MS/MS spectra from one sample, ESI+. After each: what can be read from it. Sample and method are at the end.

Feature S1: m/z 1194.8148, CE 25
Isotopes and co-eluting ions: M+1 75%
strong (>30%): 899.6005 [C56H83O9+] 841.4127 [C49H61O12+] 787.4700 785.3518 731.4103 [C44H59O9+] 729.2858 [C41H45O12+] 675.3501 [C40H51O9+] 619.2877 563.2247
medium (5-30%): 1194.8137 [C73H112NO12+ (precursor)] 1170.8741 1129.9125 897.4792 843.5500 [C56H75O6+] 685.6035 602.4202 573.5289 552.0021 518.2889 [C32H40NO5+] 512.9115 502.9841 466.0697 404.8066 339.6916 312.7510 219.1737 [C15H23O+] 133.9742 102.9621
Call: Tentative composition C73H112NO12+. (p = 0.35). Observed at 1136 s.

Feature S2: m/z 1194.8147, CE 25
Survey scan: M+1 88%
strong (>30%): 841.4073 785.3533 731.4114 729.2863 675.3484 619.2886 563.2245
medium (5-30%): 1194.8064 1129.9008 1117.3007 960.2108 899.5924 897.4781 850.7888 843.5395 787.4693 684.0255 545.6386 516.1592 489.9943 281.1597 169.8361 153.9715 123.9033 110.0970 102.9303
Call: Tentative composition C73H112NO12+. Observed at 1140 s.

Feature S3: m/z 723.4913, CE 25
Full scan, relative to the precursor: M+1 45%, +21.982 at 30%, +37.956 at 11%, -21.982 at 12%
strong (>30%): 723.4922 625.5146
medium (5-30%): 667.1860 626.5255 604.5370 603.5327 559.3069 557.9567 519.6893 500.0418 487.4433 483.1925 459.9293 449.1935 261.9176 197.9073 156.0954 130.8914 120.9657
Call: Probably PA 36:2, C39H73O8P, as [M+Na]+. Observed at 1142 s.

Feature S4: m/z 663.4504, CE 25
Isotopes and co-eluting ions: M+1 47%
strong (>30%): 663.4515 [C42H64O4P+ (precursor)] 607.3891 [C38H56O4P+ (loss of C4H8)] 551.3267 [C34H48O4P+] 495.2643 [C30H40O4P+]
medium (5-30%): 439.2021 [C26H32O4P+]
weak (<5%): 623.3903 611.3849 608.3930 567.3224 555.3230 552.3373 542.2744 535.2464 496.2662 382.9413 308.2245 232.1369 205.8606 106.0427
Call: Likely Tris(2,4-di-tert-butylphenyl)phosphate, CC(C)(C)c1ccc(OP(=O)(Oc2ccc(C(C)(C)C)cc2C(C)(C)C)Oc2ccc(C(C)(C)C)cc2C(C)(C)C)c(C(C)(C)C)c1 or a close isomer (C42H63O4P, [M+H]+). Class: Organic phosphoric acids and derivatives. (p = 0.72). Observed at 1175 s.
Ranked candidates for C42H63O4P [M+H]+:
  Tris(2,4-di-tert-butylphenyl)phosphate, CC(C)(C)c1ccc(OP(=O)(Oc2ccc(C(C)(C)C)cc2C(C)(C)C)Oc2ccc(C(C)(C)C)cc2C(C)(C)C)c(C(C)(C)C)c1 (0.40)
  not listed (0.60)

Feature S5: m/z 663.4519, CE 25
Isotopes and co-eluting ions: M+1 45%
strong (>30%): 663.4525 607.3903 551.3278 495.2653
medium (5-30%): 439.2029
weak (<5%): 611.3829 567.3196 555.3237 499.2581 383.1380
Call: Ion formula C42H64O4P+; adduct and structure open. Observed at 1178 s.

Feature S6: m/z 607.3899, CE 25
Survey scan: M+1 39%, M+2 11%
strong (>30%): 607.3896 [C38H56O4P+ (precursor)] 551.3271 [C34H48O4P+ (loss of C4H8)] 495.2649 [C30H40O4P+]
medium (5-30%): 439.2024 [C26H32O4P+]
weak (<5%): 605.5508 567.3183 555.3219 499.2608 383.1391 [C22H24O4P+]
Call: Ion C38H56O4P+, likely [M+H]+ of C38H55O4P; structure open. Class: Organic phosphoric acids and derivatives. (p = 0.87). Observed at 1180 s.
Ranked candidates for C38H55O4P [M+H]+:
  CC(C)(C)c1ccc(OP(=O)(Oc2ccc(C(C)(C)C)cc2C(C)(C)C)Oc2ccc(C(C)(C)C)cc2C(C)(C)C)cc1 (in silico) (0.16)
  (2-tert-butylphenyl) bis(2,4-ditert-butylphenyl) phosphate, CC(C)(C)c1ccc(OP(=O)(Oc2ccccc2C(C)(C)C)Oc2ccc(C(C)(C)C)cc2C(C)(C)C)c(C(C)(C)C)c1 (0.04)
  not listed (0.80)

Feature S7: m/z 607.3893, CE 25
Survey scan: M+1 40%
strong (>30%): 607.3892 [C38H56O4P+ (precursor)] 551.3273 [C34H48O4P+ (loss of C4H8)] 495.2649 [C30H40O4P+] 439.2027
medium (5-30%): 605.5495 383.1398 [C22H24O4P+]
weak (<5%): 567.3237 555.3226
Call: Ion C38H56O4P+, likely [M+H]+ of C38H55O4P; structure open. Class: Organic phosphoric acids and derivatives. (p = 0.87). Observed at 1183 s.
Ranked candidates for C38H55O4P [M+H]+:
  CC(C)(C)c1ccc(OP(=O)(Oc2ccc(C(C)(C)C)cc2C(C)(C)C)Oc2ccc(C(C)(C)C)cc2C(C)(C)C)cc1 (in silico) (0.16)
  (2-tert-butylphenyl) bis(2,4-ditert-butylphenyl) phosphate, CC(C)(C)c1ccc(OP(=O)(Oc2ccccc2C(C)(C)C)Oc2ccc(C(C)(C)C)cc2C(C)(C)C)c(C(C)(C)C)c1 (0.04)
  not listed (0.80)

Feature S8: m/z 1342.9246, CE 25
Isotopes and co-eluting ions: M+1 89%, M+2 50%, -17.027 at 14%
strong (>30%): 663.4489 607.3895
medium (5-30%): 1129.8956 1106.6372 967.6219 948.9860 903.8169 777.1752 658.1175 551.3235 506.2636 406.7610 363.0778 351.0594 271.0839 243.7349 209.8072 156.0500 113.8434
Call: Tentative composition C84H130NO8P2+. Another ion of the same compound would help confirm this. Some main peaks are unassigned, so the spectrum may be mixed. Observed at 1190 s.

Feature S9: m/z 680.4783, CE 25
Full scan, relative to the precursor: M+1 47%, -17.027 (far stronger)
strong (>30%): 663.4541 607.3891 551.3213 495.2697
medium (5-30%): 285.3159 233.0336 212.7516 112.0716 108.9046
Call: Tentative composition C42H67NO4P+. A better scan would help confirm this. Observed at 1194 s.

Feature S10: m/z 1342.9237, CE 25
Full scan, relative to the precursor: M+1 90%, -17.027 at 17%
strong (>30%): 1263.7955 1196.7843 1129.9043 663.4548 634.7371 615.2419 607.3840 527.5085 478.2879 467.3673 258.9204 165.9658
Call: Tentative composition C84H130NO8P2+. Another ion of the same compound would help confirm this. Some main peaks are unassigned, so the spectrum may be mixed. Observed at 1195 s.

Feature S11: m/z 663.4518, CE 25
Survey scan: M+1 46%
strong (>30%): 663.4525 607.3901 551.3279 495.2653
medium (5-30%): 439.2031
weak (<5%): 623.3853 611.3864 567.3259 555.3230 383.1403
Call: Ion formula C42H64O4P+; adduct and structure open. Observed at 1197 s.

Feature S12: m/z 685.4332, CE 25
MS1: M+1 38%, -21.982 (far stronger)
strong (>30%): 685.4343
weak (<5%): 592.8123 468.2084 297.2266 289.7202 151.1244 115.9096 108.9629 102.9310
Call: Ion formula C42H63NaO4P+; adduct and structure open. Another ion of the same compound would help confirm this. Observed at 1198 s.

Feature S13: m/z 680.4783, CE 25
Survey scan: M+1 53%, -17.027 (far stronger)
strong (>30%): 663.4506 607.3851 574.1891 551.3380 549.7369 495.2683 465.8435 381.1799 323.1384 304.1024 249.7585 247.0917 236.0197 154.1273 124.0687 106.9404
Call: [M+NH4]+ of C42H63O4P, probably Tris(2,4-di-tert-butylphenyl)phosphate, CC(C)(C)c1ccc(OP(=O)(Oc2ccc(C(C)(C)C)cc2C(C)(C)C)Oc2ccc(C(C)(C)C)cc2C(C)(C)C)c(C(C)(C)C)c1. Some main peaks are unassigned, so the spectrum may be mixed. Observed at 1199 s.

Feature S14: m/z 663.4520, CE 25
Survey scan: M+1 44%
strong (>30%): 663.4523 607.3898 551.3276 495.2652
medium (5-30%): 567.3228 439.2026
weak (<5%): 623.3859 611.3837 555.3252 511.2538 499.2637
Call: [M+H]+ of C42H63O4P, probably Tris(2,4-di-tert-butylphenyl)phosphate, CC(C)(C)c1ccc(OP(=O)(Oc2ccc(C(C)(C)C)cc2C(C)(C)C)Oc2ccc(C(C)(C)C)cc2C(C)(C)C)c(C(C)(C)C)c1. Observed at 1200 s.

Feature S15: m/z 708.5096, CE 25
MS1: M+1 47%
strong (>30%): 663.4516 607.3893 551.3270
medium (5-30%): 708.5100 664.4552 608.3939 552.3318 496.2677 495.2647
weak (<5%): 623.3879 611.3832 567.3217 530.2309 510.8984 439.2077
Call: Candidate ion formulas, none certain: C44H71NO4P+ 0.29. Observed at 1202 s.

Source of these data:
Sample origin: Hevea confusa
MS platform: Thermo LTQ XL
Material: latex
Method: positive mode, reversed phase C18
Sample: species: H. confusa; chromatography: Reversed phase; CERI L-column3 C18 Metal-Free column (100 x 2mm, 2µm)
Dataset: Comprehensive lipidomic analysis of six Hevea species and varieties related to latex biosynthesis
